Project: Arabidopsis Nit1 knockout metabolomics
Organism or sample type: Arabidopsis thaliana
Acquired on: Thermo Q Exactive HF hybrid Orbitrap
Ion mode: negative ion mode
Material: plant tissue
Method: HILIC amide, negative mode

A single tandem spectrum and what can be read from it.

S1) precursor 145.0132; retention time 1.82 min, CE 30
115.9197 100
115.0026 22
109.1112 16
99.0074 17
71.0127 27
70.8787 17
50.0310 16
Tentative composition C5H5O5-. Some main peaks are unassigned, so the spectrum may be mixed. The spectrum may be mixed.
